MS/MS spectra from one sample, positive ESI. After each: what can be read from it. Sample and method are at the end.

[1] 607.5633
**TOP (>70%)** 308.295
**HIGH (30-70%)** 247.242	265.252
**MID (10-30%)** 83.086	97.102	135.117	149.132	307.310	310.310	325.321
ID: Small ions: 135.117 C10H15+, 97.102 C7H13+, 83.086 C6H11+. Retention time: 1164 s.

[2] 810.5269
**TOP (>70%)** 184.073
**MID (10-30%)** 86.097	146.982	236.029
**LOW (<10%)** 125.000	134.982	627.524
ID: Ion C44H77NO10P+, likely [M+H]+ of C44H76NO10P; structure open. Class: Glycerophospholipids. Confidence 0.88. Retention time: 1166 s.
Peaks:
  m/z 86.097 C5H12N+
  m/z 125.000 C2H6O4P+
  m/z 184.073 C5H15NO4P+
Possible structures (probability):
  4% CCCCCCCCCCCCCCCC(=O)OCC(COP(=O)([O-])OCC[N+](C)(C)C)OC(=O)CCCC=CCC1C=CC(=O)C1=CC1OC1CCCCC as [M+H]+
  3% CCCCCC=CC=CC(=O)CCCCCCCC(=O)OC(COC(=O)CCCCCCCCc1oc(CCC)c(C)c1C)COP(=O)(O)OCC[N+](C)(C)C as [M+H]+
  3% CCC=CCC(O)C=CC=CCCCCCCCC(=O)OC(COC(=O)CCCCCCCCc1oc(CCC)c(C)c1C)COP(=O)(O)OCC[N+](C)(C)C as [M+H]+
  3% CCC=CCC(O)C=CC=CCCCCCCCC(=O)OCC(COP(=O)(O)OCC[N+](C)(C)C)OC(=O)CCCCCCCCc1oc(CCC)c(C)c1C as [M+H]+
  87% something else

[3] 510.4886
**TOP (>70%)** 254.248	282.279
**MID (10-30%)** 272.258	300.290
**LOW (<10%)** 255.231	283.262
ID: Composition C32H64NO3+; not identified further. Retention time: 1166 s.

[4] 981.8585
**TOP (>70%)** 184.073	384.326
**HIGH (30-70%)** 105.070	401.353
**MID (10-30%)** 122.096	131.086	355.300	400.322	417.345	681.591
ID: Small ions: 131.086 C10H11+, 122.096 C8H12N+, 105.070 C8H9+. Retention time: 1166 s.

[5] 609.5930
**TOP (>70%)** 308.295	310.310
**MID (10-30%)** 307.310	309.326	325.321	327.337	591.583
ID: Composition C38H77N2O3+; not identified further. Retention time: 1169 s.

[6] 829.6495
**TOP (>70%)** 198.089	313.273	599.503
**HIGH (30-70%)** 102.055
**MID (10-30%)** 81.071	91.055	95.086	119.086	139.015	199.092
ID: Best ion formula, uncertain: C47H91NO8P+. Retention time: 1170 s.

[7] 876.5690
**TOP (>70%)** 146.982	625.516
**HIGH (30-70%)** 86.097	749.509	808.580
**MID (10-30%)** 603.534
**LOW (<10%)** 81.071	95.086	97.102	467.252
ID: Small ions: 95.086 C7H11+, 86.097 C5H12N+. Retention time: 1170 s.

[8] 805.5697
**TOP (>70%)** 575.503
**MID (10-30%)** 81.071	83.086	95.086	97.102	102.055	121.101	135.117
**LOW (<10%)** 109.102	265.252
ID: Best ion formula, uncertain: C45H83NaO8P+. Another ion of the same compound would help confirm this. Confidence 0.77. Retention time: 1170 s.
Peaks:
  m/z 81.071 C6H9+
  m/z 83.086 C6H11+
  m/z 95.086 C7H11+
  m/z 97.102 C7H13+
  m/z 109.102 C8H13+
  m/z 121.101 C9H13+
  m/z 135.117 C10H15+
  m/z 575.503 C35H68NaO4+

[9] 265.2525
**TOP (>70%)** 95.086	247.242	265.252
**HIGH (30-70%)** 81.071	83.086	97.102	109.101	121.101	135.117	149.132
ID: Composition C18H33O+; not identified further. Class: Fatty Acyls. Confidence 1.00. Retention time: 1171 s.
Peaks:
  m/z 81.071 C6H9+
  m/z 83.086 C6H11+
  m/z 95.086 C7H11+
  m/z 97.102 C7H13+
  m/z 109.101 C8H13+
  m/z 121.101 C9H13+
  m/z 135.117 C10H15+
  m/z 149.132 C11H17+
  m/z 265.252 precursor

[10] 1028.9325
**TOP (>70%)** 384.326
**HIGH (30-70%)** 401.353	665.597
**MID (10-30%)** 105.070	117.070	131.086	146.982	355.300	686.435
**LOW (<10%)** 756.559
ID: Small ions: 131.086 C10H11+, 117.070 C9H9+, 105.070 C8H9+. Retention time: 1171 s.

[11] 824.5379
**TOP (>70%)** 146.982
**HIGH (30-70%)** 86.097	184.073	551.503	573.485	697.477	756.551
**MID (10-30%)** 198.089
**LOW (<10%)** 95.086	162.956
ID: Small ions: 95.086 C7H11+, 86.097 C5H12N+. Retention time: 1174 s.

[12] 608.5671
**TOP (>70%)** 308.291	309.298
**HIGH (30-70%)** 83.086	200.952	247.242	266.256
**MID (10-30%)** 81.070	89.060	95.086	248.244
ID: Small ions: 95.086 C7H11+, 89.060 C4H9O2+, 83.086 C6H11+, 81.070 C6H9+. Retention time: 1175 s.

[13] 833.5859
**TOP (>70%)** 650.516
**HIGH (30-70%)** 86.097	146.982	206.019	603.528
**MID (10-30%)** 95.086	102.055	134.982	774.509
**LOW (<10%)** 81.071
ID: Small ions: 102.055 C4H8NO2+, 95.086 C7H11+, 86.097 C5H12N+, 81.071 C6H9+. Retention time: 1175 s.

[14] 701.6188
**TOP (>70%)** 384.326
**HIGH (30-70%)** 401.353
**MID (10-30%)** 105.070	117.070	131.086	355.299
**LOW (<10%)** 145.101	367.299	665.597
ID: Best ion formula, uncertain: C44H81N2O4+. Class: Fatty Acyls. Confidence 0.67. Retention time: 1176 s.
Peaks:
  m/z 105.070 C8H9+
  m/z 117.070 C9H9+
  m/z 131.086 C10H11+
  m/z 145.101 C11H13+
Possible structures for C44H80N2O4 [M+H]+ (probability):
  42% CCCCCCC(O)CCCCCCCCCCC(=O)NCc1cccc(CNC(=O)CCCCCCCCCCC(O)CCCCCC)c1
  58% something else

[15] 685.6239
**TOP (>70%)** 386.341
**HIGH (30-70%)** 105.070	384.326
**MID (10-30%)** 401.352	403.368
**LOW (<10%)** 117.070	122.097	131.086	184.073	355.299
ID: Best ion formula, uncertain: C44H81N2O3+. Retention time: 1176 s.

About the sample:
Organism: Homo sapiens
MS platform: Exactive (Thermo Scientific)
Treatment: untreated control
Material: hepatoma cells
Strain: HepG2
Extract: chloroform/methanol
Project: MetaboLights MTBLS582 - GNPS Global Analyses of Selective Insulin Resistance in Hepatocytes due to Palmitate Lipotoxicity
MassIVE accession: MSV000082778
